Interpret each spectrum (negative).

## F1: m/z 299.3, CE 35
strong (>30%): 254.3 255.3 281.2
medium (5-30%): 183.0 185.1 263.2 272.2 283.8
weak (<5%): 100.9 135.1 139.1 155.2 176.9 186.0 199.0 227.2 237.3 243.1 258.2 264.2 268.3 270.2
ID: Ion formula probably C18H35O3-. A better scan would help confirm this. RT 6141 s.

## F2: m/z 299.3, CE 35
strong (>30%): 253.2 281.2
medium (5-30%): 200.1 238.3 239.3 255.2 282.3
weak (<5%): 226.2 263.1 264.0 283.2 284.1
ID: Ion formula probably C18H35O3-. A better scan would help confirm this. RT 6144 s.

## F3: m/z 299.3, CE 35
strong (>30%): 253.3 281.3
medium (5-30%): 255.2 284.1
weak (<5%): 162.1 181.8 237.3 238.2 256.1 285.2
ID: Ion formula probably C18H35O3-. A better scan would help confirm this. RT 6147 s.

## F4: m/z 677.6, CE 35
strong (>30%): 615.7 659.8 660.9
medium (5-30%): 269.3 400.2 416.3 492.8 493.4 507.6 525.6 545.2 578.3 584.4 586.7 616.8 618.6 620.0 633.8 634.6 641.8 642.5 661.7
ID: Reads as inorganic or metal-containing ion. Confidence 0.65. RT 6169 s.

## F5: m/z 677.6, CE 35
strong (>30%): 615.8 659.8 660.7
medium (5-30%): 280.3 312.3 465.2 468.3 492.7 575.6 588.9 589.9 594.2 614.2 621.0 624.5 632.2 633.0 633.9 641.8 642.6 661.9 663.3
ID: Reads as inorganic or metal-containing ion. Confidence 0.65. RT 6188 s.

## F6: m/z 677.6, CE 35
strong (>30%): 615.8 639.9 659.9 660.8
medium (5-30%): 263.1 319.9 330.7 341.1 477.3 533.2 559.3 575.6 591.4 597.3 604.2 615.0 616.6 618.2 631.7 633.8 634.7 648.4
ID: Reads as inorganic or metal-containing ion. Confidence 0.65. RT 6195 s.

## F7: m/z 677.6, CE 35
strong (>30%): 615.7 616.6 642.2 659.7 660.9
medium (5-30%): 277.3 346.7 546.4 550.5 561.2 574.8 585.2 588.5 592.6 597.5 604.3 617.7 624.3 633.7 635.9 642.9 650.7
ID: Reads as inorganic or metal-containing ion. Confidence 0.65. RT 6220 s.

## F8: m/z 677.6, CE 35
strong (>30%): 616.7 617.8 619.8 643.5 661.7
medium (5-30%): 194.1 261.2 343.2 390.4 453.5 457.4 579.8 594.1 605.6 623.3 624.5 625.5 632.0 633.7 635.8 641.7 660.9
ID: Reads as inorganic or metal-containing ion. Confidence 0.65. RT 6220 s.

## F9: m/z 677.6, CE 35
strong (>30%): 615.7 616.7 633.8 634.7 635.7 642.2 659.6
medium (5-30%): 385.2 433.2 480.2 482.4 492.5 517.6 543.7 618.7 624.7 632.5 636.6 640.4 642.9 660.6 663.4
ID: Reads as inorganic or metal-containing ion. Confidence 0.65. RT 6250 s.

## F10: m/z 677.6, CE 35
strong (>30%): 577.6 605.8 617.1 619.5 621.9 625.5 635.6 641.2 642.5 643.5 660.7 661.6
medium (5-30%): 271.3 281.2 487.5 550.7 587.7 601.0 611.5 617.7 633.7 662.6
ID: Reads as inorganic or metal-containing ion. Confidence 0.65. RT 6267 s.

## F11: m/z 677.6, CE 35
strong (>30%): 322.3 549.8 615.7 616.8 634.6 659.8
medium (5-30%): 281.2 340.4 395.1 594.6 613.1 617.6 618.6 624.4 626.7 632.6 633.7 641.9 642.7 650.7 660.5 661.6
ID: Reads as inorganic or metal-containing ion. Confidence 0.65. RT 6275 s.

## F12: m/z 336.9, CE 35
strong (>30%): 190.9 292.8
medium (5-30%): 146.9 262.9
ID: Reads as inorganic or metal-containing ion. A better scan would help confirm this. Confidence 0.77. RT 6307 s.

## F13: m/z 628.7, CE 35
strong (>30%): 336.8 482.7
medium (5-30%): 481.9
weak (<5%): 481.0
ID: Reads as inorganic or metal-containing ion. Confidence 0.65. RT 6307 s.

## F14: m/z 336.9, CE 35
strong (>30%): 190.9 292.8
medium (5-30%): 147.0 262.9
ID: Reads as inorganic or metal-containing ion. Confidence 0.65. RT 6309 s.

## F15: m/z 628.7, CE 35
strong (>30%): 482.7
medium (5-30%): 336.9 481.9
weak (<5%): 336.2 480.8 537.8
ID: Reads as inorganic or metal-containing ion. Confidence 0.65. RT 6311 s.

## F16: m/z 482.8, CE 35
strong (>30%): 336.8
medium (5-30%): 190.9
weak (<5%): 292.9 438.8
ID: Reads as inorganic or metal-containing ion. Confidence 0.65. RT 6312 s.

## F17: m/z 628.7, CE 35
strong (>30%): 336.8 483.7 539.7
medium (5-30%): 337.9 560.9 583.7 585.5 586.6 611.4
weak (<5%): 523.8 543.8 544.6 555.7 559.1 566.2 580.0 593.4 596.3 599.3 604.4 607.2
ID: Reads as inorganic or metal-containing ion. Confidence 0.65. RT 6316 s.

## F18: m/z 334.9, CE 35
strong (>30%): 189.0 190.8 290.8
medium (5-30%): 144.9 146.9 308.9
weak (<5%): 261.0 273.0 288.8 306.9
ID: Reads as inorganic or metal-containing ion. Confidence 0.65. RT 6318 s.

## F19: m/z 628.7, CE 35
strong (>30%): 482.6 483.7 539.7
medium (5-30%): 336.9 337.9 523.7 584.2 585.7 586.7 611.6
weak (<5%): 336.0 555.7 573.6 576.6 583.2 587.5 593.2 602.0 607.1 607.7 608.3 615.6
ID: Reads as inorganic or metal-containing ion. Confidence 0.65. RT 6319 s.

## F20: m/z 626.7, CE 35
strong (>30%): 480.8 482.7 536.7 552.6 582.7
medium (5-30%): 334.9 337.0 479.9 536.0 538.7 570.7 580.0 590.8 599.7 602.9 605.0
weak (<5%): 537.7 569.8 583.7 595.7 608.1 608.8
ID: Reads as inorganic or metal-containing ion. Confidence 0.65. RT 6321 s.

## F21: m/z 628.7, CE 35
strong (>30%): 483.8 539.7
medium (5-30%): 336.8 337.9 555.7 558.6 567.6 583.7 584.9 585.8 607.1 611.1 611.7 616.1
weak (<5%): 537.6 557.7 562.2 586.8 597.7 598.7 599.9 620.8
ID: Reads as inorganic or metal-containing ion. Confidence 0.65. RT 6321 s.

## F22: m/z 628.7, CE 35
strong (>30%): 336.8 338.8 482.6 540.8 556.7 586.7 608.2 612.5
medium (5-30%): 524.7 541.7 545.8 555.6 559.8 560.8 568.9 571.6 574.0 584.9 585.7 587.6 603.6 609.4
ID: Reads as inorganic or metal-containing ion. Confidence 0.65. RT 6322 s.

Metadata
Listed for the study as a whole: food metagenome, blank sample
MS platform: LTQ-FT (Thermo Fisher Scientific)
This injection: food: Tofu; organism: food metagenome
Dataset: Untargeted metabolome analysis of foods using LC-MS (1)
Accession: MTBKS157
